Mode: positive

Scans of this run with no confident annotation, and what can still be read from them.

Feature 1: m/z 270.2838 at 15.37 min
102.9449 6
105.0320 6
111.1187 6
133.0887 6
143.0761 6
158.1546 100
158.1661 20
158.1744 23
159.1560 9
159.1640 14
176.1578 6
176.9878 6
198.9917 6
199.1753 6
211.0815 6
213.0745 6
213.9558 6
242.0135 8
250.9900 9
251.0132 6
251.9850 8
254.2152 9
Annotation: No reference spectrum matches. Formula candidates: C17H36NO+ (score 0.15, explains 34%). By mass alone: 111.1187 C8H15+.

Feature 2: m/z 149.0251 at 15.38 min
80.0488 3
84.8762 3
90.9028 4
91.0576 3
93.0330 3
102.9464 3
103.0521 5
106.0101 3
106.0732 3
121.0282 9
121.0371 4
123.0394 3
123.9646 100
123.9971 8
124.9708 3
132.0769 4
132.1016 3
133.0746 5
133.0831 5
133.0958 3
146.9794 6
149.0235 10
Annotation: Reads as inorganic or metal-containing ion.

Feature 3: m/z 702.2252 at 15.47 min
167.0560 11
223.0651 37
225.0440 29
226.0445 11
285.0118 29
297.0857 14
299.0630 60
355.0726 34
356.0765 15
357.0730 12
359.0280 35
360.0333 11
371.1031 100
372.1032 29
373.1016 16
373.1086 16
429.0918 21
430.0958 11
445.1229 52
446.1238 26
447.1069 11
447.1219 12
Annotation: Reads as siloxane background ion.

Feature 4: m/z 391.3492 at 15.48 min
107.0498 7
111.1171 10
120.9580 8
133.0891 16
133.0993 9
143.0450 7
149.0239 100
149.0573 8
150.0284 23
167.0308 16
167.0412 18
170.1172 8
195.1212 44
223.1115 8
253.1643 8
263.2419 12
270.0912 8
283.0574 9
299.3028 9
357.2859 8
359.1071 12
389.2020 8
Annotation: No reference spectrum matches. Formula: undetermined. By mass alone: 111.1171 C8H15+.

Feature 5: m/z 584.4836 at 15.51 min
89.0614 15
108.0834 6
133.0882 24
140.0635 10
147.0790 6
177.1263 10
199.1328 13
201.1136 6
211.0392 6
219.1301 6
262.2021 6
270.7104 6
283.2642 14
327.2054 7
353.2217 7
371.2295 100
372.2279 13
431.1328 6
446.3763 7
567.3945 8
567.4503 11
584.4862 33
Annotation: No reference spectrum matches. Formula: undetermined. Precursor loses NH3 to 567.4503. By mass alone: 89.0614 C4H9O2+.

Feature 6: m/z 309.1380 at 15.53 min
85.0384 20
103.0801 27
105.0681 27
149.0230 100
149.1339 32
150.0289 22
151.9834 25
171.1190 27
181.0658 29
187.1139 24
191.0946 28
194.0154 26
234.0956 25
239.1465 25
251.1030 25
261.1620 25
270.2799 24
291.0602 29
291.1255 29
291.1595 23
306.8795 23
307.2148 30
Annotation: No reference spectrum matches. Formula candidates: C16H22ClN2O2+ (score 0.11, explains 58%). Precursor loses H2O to 291.1255. By mass alone: 149.1339 C11H17+, 85.0384 C3H5N2O+.

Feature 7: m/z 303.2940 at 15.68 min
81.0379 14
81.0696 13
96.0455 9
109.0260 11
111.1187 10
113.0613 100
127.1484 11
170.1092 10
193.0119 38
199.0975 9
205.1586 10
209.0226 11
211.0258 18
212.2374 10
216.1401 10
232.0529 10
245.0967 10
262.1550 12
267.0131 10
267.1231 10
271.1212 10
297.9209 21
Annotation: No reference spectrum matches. Formula: undetermined.

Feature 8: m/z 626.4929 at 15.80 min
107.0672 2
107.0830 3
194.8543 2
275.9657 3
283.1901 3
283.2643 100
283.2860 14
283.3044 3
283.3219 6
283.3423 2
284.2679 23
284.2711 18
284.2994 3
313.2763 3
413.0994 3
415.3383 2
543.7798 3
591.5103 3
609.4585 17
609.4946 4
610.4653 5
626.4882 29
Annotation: [M+NH4]+ of C32H64O10; a weak lead is CCCCCCCCCCCCCCCC(=O)OCCOCCOCCOCCOCCOCCOCCOCCO or something close to it.
Peak assignments: 283.2643 = C18H35O2+; 609.4585 = C32H65O10+ loss of NH3; 626.4882 = C32H68NO10+ (precursor)
Candidates for C32H64O10 [M+NH4]+, with the chance of each: CCCCCCCCCCCCCCCC(=O)OCCOCCOCCOCCOCCOCCOCCOCCO, p=70%; not listed, p=30%

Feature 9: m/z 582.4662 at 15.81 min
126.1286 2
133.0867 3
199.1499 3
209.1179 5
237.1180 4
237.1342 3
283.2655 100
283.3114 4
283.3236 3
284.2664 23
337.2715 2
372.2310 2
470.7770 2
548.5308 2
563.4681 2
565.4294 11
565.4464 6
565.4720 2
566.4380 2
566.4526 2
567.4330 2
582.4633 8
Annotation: [M+NH4]+ of C30H60O9; probably CCCCCCCCCCCCCCCC(=O)OCCOCCOCCOCCOCCOCCOCCO or a near isomer. Class: Fatty Acyls.
Peak assignments: 209.1179 = C12H17O3+; 283.2655 = C18H35O2+; 565.4294 = C30H61O9+ loss of NH3; 582.4633 = C30H64NO9+ (precursor)
Candidates for C30H60O9 [M+NH4]+, with the chance of each: CCCCCCCCCCCCCCCC(=O)OCCOCCOCCOCCOCCOCCOCCO, p=71%; not listed, p=29%

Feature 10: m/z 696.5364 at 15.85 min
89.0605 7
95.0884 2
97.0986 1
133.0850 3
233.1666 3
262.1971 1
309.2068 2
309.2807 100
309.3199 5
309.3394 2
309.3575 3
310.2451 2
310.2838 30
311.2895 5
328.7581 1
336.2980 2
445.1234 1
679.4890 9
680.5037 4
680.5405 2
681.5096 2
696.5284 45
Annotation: [M+NH4]+ of C36H70O11; a weak lead is CCCCCCCCC=CCCCCCCCC(=O)OCCOCCOCCOCCOCCOCCOCCOCCOCCO or something close to it.
Peak assignments: 89.0605 = C4H9O2+; 309.2807 = C20H37O2+; 696.5284 = C36H74NO11+ (precursor)
Candidates for C36H70O11 [M+NH4]+, with the chance of each: CCCCCCCCC=CCCCCCCCC(=O)OCCOCCOCCOCCOCCOCCOCCOCCOCCO, p=53%; not listed, p=47%

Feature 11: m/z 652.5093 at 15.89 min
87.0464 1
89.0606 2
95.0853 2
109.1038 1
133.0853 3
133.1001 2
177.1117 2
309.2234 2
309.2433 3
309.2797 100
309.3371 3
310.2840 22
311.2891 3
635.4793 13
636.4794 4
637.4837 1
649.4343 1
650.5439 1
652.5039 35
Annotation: [M+NH4]+ of C34H66O10; a weak lead is CCCCCCCCC=CCCCCCCCC(=O)OCCOCCOCCOCCOCCOCCOCCOCCO or something close to it. Class: Fatty Acyls.
Peak assignments: 309.2797 = C20H37O2+; 635.4793 = C34H67O10+ loss of NH3; 652.5039 = C34H70NO10+ (precursor)
Candidates for C34H66O10 [M+NH4]+, with the chance of each: CCCCCCCCC=CCCCCCCCC(=O)OCCOCCOCCOCCOCCOCCOCCOCCO, p=60%; not listed, p=40%

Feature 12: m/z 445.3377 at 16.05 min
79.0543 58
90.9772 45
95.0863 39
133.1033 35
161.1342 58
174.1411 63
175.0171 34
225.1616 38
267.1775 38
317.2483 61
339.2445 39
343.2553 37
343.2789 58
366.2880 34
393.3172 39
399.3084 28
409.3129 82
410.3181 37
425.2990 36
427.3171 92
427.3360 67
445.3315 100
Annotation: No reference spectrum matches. Formula: undetermined. Precursor loses 2 H2O to 409.3129. By mass alone: 95.0863 C7H11+.

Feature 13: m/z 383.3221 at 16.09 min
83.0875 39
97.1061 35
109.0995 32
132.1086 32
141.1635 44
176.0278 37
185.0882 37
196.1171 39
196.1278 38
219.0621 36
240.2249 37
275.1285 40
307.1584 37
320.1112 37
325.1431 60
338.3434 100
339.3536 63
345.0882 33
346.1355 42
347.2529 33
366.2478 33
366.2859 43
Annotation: Ion formula probably C23H43O4+. The call may need more than this one scan.

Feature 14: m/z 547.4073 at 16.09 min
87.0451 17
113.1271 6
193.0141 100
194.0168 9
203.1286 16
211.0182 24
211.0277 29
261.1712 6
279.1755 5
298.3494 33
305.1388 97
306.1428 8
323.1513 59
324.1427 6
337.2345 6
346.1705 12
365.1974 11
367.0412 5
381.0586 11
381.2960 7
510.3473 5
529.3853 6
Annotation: C33H55O6+; most likely C33H54O6 as [M+H]+. No structure assigned.
Peak assignments: 87.0451 = C4H7O2+; 193.0141 = C9H5O5+; 203.1286 = C10H19O4+; 261.1712 = C13H25O5+; 279.1755 = C20H23O+; 305.1388 = C17H21O5+; 323.1513 = C17H23O6+; 337.2345 = C20H33O4+; 365.1974 = C20H29O6+; 381.2960 = C23H41O4+; 529.3853 = C33H53O5+ loss of H2O
Candidates for C33H54O6 [M+H]+, with the chance of each: Tris(2-ethylhexyl)trimellitate, CCCCC(CC)COC(=O)c1ccc(C(=O)OCC(CC)CCCC)c(C(=O)OCC(CC)CCCC)c1, p=21%; trioctyl benzene-1,2,4-tricarboxylate, CCCCCCCCOC(=O)c1ccc(C(=O)OCCCCCCCC)c(C(=O)OCCCCCCCC)c1, p=19%; not listed, p=60%

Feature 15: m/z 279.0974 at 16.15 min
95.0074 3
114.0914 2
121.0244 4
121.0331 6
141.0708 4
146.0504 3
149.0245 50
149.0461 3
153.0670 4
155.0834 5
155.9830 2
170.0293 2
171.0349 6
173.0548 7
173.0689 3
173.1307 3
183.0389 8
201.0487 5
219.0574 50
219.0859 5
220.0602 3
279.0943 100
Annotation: Ion formula probably C18H16OP+.
